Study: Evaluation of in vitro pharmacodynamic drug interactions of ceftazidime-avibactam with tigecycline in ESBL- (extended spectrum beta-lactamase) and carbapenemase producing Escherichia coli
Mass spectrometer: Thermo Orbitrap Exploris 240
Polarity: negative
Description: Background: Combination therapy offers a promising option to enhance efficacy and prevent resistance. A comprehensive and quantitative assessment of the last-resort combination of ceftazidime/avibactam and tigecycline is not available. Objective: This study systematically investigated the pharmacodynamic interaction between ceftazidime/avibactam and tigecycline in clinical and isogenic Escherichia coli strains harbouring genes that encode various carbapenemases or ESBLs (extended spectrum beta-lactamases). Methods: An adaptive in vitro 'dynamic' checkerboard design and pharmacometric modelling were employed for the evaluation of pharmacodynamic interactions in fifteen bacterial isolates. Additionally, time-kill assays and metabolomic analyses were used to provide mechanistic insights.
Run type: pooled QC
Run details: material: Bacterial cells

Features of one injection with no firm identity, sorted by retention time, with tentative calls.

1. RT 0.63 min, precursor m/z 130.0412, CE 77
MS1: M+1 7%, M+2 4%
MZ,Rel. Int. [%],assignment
55.853,11,
65.015,41,C3HN2-
130.041,100,C7H4N3- (precursor)
What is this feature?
Likely formula C7H5N3 ([M-H]-, ion C7H4N3-). A better scan would help confirm this. (p = 0.73).
Candidates for C7H5N3 [M-H]-, with the chance of each: 3,4,10-triazabicyclo[5.3.0]deca-1(7),2,4,5,8-pentaene, C1=Cc2cc[nH]c2C=NN=1, p=0.06; 1,4,10-triazabicyclo[5.3.0]deca-2,3,5,7,9-pentaene, C1=Cn2nccc2C=CN=1, p=0.04; something else, p=0.90

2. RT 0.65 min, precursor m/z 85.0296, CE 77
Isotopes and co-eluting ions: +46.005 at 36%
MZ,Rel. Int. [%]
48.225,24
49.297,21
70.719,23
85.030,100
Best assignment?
Tentative composition C4H5O2-. A better scan would help confirm this.

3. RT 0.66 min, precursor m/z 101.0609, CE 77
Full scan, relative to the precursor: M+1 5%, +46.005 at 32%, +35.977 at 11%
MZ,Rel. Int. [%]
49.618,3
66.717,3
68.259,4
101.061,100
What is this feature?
Ion formula C5H9O2-; adduct and structure open. A better scan would help confirm this.

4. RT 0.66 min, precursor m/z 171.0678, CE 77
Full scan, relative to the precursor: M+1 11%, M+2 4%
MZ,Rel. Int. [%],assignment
65.015,36,C3HN2-
80.011,22,
89.015,38,
130.040,20,
134.865,22,
136.863,34,
144.057,47,C8H6N3-
171.067,100,C9H7N4- (precursor)
What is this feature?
Likely formula C9H8N4 ([M-H]-, ion C9H7N4-). A better scan would help confirm this. (p = 0.85).
Candidates for C9H8N4 [M-H]-, with the chance of each: C=C1CC(C)=NC(C#N)=C(C#N)N1, p=0.11; something else, p=0.89

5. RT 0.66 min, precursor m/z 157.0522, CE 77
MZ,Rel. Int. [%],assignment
59.014,100,
65.015,53,C3HN2-
66.010,55,
89.015,23,
112.923,24,
115.030,21,
130.042,63,C7H4N3-
157.053,60,C8H5N4- (precursor)
What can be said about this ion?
Likely formula C8H6N4 ([M-H]-, ion C8H5N4-). (p = 0.89) The spectrum may be mixed.
Candidates for C8H6N4 [M-H]-, with the chance of each: [3-(cyanoamino)phenyl]cyanamide, N#CNc1cccc(NC#N)c1, p=0.05; [2-(cyanoamino)phenyl]cyanamide, N#CNc1ccccc1NC#N, p=0.05; quinoxaline-2,3-diimine, N=C1N=c2ccccc2=NC1=N, p=0.05; [4-(cyanoamino)phenyl]cyanamide, N#CNc1ccc(NC#N)cc1, p=0.04; something else, p=0.81

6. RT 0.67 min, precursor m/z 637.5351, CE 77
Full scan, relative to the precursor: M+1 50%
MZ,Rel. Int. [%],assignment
93.035,1,
106.043,16,C7H6O-•
107.050,8,C7H7O- (piece *Cc1ccccc1O)
119.050,3,C8H7O-
143.050,1,C10H7O-
147.082,1,C10H11O- (piece *C(C)=CCc1ccccc1O)
159.082,4,C11H11O- (piece *CC(C)=CCc1ccccc1O)
297.292,1,
577.532,2,
637.535,100,C46H69O- (precursor)
Which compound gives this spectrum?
[M-H]- of C46H70O, probably 2-octaprenylphenol, CC(C)=CCCC(C)=CCCC(C)=CCCC(C)=CCCC(C)=CCCC(C)=CCCC(C)=CCCC(C)=CCc1ccccc1O. Class: Prenol lipids. (p = 0.72).
Candidates for C46H70O [M-H]-, with the chance of each: 2-octaprenylphenol, CC(C)=CCCC(C)=CCCC(C)=CCCC(C)=CCCC(C)=CCCC(C)=CCCC(C)=CCCC(C)=CCc1ccccc1O, p=0.72; something else, p=0.28

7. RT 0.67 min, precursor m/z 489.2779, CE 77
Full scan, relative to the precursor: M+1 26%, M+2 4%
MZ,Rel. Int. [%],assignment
62.964,10,
251.048,26,C12H12O4P-
283.111,100,C14H20O4P-
Best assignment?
Likely formula C28H43O5P ([M-H]-, ion C28H42O5P-). Class: Organic phosphoric acids and derivatives. (p = 0.85)

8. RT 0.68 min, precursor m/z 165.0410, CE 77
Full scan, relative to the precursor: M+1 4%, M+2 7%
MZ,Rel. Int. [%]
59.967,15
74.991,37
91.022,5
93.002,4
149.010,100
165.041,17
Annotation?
Ranked ion formulas (unconfirmed): C6H13OS2-, score 0.66. The first would be C6H14OS2 as [M-H]-. If C6H13OS2-: fragments: 149.010 C5H9OS2-, 91.022 C3H7OS-, 74.991 C2H3OS-. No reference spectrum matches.

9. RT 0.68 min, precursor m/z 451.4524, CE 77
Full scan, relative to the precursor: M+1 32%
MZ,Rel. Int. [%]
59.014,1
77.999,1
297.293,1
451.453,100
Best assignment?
Ion formula C30H59O2-; adduct and structure open.

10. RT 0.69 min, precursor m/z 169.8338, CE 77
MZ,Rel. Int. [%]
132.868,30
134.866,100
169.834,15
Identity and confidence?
Reads as inorganic or metal-containing ion. A better scan would help confirm this. (p = 0.78)

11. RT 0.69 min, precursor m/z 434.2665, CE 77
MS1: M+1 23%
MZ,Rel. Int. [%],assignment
59.014,9,C2H3O2-
374.246,100,C21H32N3O3-
What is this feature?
Likely formula C21H33N3O3 ([M+CH3COO]-, ion C23H36N3O5-). Class: Benzene and substituted derivatives. (p = 0.78).
Candidates for C21H33N3O3 [M+CH3COO]-, with the chance of each: CC(C)(C)C(=O)Nc1cc(NC(=O)C(C)(C)C)cc(NC(=O)C(C)(C)C)c1, p=0.49; N-[3,5-bis(3-methylbutanoylamino)phenyl]-3-methylbutanamide, CC(C)CC(=O)Nc1cc(NC(=O)CC(C)C)cc(NC(=O)CC(C)C)c1, p=0.04; something else, p=0.47

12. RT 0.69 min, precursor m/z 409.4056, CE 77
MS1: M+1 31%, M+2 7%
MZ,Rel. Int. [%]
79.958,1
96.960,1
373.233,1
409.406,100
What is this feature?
Tentative composition C27H53O2-.

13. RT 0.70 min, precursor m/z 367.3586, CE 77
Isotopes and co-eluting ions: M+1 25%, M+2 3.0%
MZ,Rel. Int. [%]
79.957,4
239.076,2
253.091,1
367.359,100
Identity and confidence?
Tentative composition C24H47O2-.

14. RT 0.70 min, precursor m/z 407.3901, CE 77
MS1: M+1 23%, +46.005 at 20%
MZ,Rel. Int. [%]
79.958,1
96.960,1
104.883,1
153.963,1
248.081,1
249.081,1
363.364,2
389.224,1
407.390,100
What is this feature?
Tentative composition C27H51O2-.

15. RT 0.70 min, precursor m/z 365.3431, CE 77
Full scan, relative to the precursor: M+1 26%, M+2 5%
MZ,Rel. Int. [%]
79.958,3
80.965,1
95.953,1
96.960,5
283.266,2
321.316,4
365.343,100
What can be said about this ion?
Likely formula C24H46O2 ([M-H]-, ion C24H45O2-).

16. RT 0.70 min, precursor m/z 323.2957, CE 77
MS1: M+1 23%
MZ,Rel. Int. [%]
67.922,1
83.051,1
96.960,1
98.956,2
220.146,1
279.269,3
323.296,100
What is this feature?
Ion formula C21H39O2-; adduct and structure open. A better scan would help confirm this.

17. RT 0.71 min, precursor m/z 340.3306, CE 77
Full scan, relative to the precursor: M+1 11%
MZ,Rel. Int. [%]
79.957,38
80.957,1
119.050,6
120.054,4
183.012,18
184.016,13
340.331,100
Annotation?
Tentative composition C22H43O2-. The selected precursor is its M+1 isotope peak.

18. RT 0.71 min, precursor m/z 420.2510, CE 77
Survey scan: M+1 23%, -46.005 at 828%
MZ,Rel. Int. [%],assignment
317.170,13,
374.246,100,C21H32N3O3-
Best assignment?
Tentative composition C22H34N3O5-. Class: Benzene and substituted derivatives. This ion alone may not settle the call. (p = 0.88)

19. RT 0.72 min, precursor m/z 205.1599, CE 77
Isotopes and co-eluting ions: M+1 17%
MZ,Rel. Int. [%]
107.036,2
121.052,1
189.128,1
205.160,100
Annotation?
Likely formula C14H22O ([M-H]-, ion C14H21O-).

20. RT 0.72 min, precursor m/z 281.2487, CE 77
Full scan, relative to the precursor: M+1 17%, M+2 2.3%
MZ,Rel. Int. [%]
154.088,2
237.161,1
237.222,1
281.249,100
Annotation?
Tentative composition C18H33O2-. May be an in-source fragment.

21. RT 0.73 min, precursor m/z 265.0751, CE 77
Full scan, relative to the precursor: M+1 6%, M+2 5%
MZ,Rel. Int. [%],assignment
59.014,11,C2H3O2-
79.957,30,
95.952,7,
96.960,100,HO4S-
Best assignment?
Tentative composition C10H17O6S-. (p = 0.72)

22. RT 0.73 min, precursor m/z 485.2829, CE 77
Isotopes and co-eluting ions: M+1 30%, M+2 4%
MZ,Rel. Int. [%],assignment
53.921,4,
59.014,2,
62.964,20,
78.959,6,O3P-
79.957,1,
96.960,1,
173.098,1,C12H13O-
280.124,1,
421.312,1,
469.253,4,C28H38O4P-
470.254,1,
485.283,100,C29H42O4P- (precursor)
What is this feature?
Likely formula C29H43O4P ([M-H]-, ion C29H42O4P-). (p = 0.90).
Candidates for C29H43O4P [M-H]-, with the chance of each: CC(C)(C)c1cc2c(c(C(C)(C)C)c1)OP(=O)(O)Oc1c(cc(C(C)(C)C)cc1C(C)(C)C)C2, p=0.34; CC(C)(C)c1cc(C(C)(C)C)c2cc1Cc1cc(c(C(C)(C)C)cc1C(C)(C)C)OP(=O)(O)O2, p=0.06; CC(C)(C)c1c2ccc(c1C(C)(C)C)OP(=O)(O)Oc1ccc(c(C(C)(C)C)c1C(C)(C)C)C2, p=0.05; CC(C)(C)c1cc2c(c(C(C)(C)C)c1)OP(O)Oc1c(cc(C(C)(C)C)c(O)c1C(C)(C)C)C2 (in silico), p=0.05; something else, p=0.50

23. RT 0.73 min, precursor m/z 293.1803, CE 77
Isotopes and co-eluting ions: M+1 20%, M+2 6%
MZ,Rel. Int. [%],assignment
79.957,32,
95.952,6,
96.960,100,HO4S-
220.147,7,
221.155,14,C14H21O2-
236.106,8,
293.179,89,C14H29O4S- (precursor)
What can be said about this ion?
Tentatively Myristyl sulfate, CCCCCCCCCCCCCCOS(=O)(=O)O or a related isomer (C14H30O4S, [M-H]-). Class: Organic sulfuric acids and derivatives. (p = 0.51).
Candidates for C14H30O4S [M-H]-, with the chance of each: Myristyl sulfate, CCCCCCCCCCCCCCOS(=O)(=O)O, p=0.51; sodium-tetradecyl-sulfate, CCCCC(CC)CCC(CC(C)C)OS(=O)(=O)O, p=0.11; something else, p=0.38

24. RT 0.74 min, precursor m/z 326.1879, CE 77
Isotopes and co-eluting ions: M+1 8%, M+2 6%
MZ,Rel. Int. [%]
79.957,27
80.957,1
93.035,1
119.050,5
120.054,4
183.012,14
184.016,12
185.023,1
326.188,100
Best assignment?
Likely formula C18H30O3S ([M-H]-, ion C18H29O3S-). Class: Benzene and substituted derivatives. The selected precursor is its M+1 isotope peak. (p = 0.92)

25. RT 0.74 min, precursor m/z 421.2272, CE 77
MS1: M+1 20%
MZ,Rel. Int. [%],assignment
79.958,5,
80.965,100,HO3S-
375.249,9,
421.225,6,C20H37O7S- (precursor)
Which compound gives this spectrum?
[M-H]- of C20H38O7S; best candidate, uncertain: Docusate, CCCCC(CC)COC(=O)CC(C(=O)OCC(CC)CCCC)S(=O)(=O)O. Class: Fatty Acyls. (p = 0.52).
Candidates for C20H38O7S [M-H]-, with the chance of each: Docusate, CCCCC(CC)COC(=O)CC(C(=O)OCC(CC)CCCC)S(=O)(=O)O, p=0.52; 1,4-dioctoxy-1,4-dioxobutane-2-sulfonic acid, CCCCCCCCOC(=O)CC(C(=O)OCCCCCCCC)S(=O)(=O)O, p=0.10; CC(COC(=O)CC(C(=O)OCC(C)CC(C)(C)C)S(=O)(=O)O)CC(C)(C)C, p=0.06; CCCC(C)C(CC)OC(=O)CC(C(=O)OC(CC)C(C)CCC)S(=O)(=O)O, p=0.05; something else, p=0.27
